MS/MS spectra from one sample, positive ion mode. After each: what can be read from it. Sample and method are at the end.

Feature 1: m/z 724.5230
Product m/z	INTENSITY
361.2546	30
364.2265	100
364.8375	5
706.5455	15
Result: Ion formula C41H75NO7P+; adduct and structure open. Likely class: Glycerophospholipids. A better scan would help confirm this. Eluted at 45.2 min.
Assigned peaks: 364.2265 C24H30NO2+

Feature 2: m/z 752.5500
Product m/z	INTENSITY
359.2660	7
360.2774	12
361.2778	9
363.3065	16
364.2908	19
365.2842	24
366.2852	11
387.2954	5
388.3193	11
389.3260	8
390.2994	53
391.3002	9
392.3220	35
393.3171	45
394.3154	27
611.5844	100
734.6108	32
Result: No annotation. Eluted at 45.2 min.

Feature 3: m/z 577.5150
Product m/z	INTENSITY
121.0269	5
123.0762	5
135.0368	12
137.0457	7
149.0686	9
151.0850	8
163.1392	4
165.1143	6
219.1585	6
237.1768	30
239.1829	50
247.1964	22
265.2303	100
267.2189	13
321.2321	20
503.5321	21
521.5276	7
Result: Ion formula probably C37H69O4+. A better scan would help confirm this. Eluted at 45.7 min.

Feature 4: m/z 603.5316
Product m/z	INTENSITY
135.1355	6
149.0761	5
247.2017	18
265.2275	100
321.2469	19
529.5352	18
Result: Ion formula probably C39H71O4+. Much of the strong signal is not assigned to this ion. Eluted at 45.9 min.

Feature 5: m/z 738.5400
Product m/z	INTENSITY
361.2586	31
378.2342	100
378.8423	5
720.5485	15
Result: A weak lead: PC 34:3, C42H78NO8P, [M+H-H2O]+. Eluted at 45.9 min.

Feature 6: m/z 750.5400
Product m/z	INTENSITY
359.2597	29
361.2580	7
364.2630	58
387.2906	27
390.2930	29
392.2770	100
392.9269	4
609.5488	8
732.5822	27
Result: Ion formula probably C43H77NO7P+. Eluted at 46.2 min.
Assigned peaks: 359.2597 C26H33N+•; 364.2630 C25H34NO+; 387.2906 C28H37N+•; 392.2770 C23H38NO4+

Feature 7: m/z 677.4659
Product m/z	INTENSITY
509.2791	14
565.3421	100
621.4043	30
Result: Ion formula probably C43H66O4P+. Eluted at 46.5 min.
Assigned peaks: 509.2791 C31H42O4P+; 565.3421 C35H50O4P+; 621.4043 C39H58O4P+

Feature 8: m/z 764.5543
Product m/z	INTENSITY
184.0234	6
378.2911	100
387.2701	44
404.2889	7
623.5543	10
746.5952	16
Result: Ion formula probably C44H79NO7P+. Likely class: Glycerophospholipids. A better scan would help confirm this. Eluted at 46.7 min.
Assigned peaks: 404.2889 C21H43NO4P+

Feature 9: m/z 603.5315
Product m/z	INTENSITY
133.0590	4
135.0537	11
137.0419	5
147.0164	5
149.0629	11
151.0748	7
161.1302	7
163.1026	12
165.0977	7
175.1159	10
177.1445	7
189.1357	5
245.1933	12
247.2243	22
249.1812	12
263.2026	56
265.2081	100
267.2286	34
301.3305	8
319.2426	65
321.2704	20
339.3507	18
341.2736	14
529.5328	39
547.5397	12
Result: Ion formula probably C39H71O4+. Eluted at 46.9 min.

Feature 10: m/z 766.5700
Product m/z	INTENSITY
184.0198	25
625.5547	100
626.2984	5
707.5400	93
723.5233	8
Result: Ion formula probably C44H81NO7P+. A better scan would help confirm this. Eluted at 47.2 min.

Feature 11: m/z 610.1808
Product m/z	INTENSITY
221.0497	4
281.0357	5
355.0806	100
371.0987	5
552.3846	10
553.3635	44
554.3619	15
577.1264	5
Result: Reads as siloxane background ion. A better scan would help confirm this. Eluted at 47.3 min.

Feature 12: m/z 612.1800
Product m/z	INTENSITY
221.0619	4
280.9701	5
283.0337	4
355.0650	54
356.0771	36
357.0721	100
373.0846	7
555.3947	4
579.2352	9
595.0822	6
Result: Reads as siloxane background ion. A better scan would help confirm this. Eluted at 47.5 min.

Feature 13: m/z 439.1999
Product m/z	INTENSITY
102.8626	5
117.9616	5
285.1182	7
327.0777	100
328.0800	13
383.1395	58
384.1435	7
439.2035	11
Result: Likely formula C26H31O4P ([M+H]+, ion C26H32O4P+). Eluted at 47.5 min.
Candidates for C26H31O4P [M+H]+, with the chance of each: bis(4-tert-butylphenyl) phenyl phosphate, CC(C)(C)c1ccc(OP(=O)(Oc2ccccc2)Oc2ccc(C(C)(C)C)cc2)cc1: 0.30; bis(2-tert-butylphenyl) phenyl phosphate, CC(C)(C)c1ccccc1OP(=O)(Oc1ccccc1)Oc1ccccc1C(C)(C)C: 0.12; (2,4-ditert-butylphenyl) diphenyl phosphate, CC(C)(C)c1ccc(OP(=O)(Oc2ccccc2)Oc2ccccc2)c(C(C)(C)C)c1: 0.03; not listed: 0.55
Assigned peaks: 327.0777 C18H16O4P+; 383.1395 C22H24O4P+; 439.2035 C26H32O4P+ precursor

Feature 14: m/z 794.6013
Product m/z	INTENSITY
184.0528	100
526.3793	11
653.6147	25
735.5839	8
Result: Ion formula probably C46H85NO7P+. A better scan would help confirm this. Eluted at 47.9 min.

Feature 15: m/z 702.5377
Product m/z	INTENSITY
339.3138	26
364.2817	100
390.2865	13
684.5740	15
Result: Ion formula probably C39H77NO7P+. A better scan would help confirm this. Eluted at 47.9 min.
Assigned peaks: 364.2817 C22H38NO3+

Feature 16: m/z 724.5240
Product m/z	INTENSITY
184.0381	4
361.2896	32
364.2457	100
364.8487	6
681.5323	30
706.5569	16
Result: Ion formula probably C41H75NO7P+. A better scan would help confirm this. Eluted at 48.1 min.
Assigned peaks: 184.0381 C11H6NO2+; 364.2457 C21H34NO4+

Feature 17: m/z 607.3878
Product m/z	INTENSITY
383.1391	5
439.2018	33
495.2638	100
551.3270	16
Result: Likely formula C38H55O4P ([M+H]+, ion C38H56O4P+). Likely class: Organic phosphoric acids and derivatives. Eluted at 48.2 min.
Candidates for C38H55O4P [M+H]+, with the chance of each: CC(C)(C)c1ccc(OP(=O)(Oc2ccc(C(C)(C)C)cc2C(C)(C)C)Oc2ccc(C(C)(C)C)cc2C(C)(C)C)cc1 (in silico): 0.16; (2-tert-butylphenyl) bis(2,4-ditert-butylphenyl) phosphate, CC(C)(C)c1ccc(OP(=O)(Oc2ccccc2C(C)(C)C)Oc2ccc(C(C)(C)C)cc2C(C)(C)C)c(C(C)(C)C)c1: 0.04; not listed: 0.80
Assigned peaks: 383.1391 C22H24O4P+; 439.2018 C26H32O4P+; 495.2638 C30H40O4P+; 551.3270 C34H48O4P+

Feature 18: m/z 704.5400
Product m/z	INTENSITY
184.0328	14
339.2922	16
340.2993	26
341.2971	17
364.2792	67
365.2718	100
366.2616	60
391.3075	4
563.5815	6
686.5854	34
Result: Ion formula probably C42H74NO7+. A better scan would help confirm this. Eluted at 48.3 min.
Assigned peaks: 339.2922 C24H37N+•; 340.2993 C24H38N+; 366.2616 C21H36NO4+

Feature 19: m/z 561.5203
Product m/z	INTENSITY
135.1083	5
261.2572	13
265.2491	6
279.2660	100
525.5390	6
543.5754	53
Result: Likely formula C37H68O3 ([M+H]+, ion C37H69O3+). A better scan would help confirm this. Eluted at 48.5 min.
Assigned peaks: 261.2572 C19H33+; 279.2660 C19H35O+

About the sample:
Sample origin: Homo sapiens
Instrument: LTQ Orbitrap Velos
Preparation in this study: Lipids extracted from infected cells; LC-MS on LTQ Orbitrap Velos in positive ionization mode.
Treatment: mock infection
Strain: 2B4
Material: cells
Time: 60 h post-infection
Method: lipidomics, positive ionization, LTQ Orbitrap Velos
Dose: MOI 5
Project: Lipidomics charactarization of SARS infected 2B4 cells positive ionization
Tags: proteomics
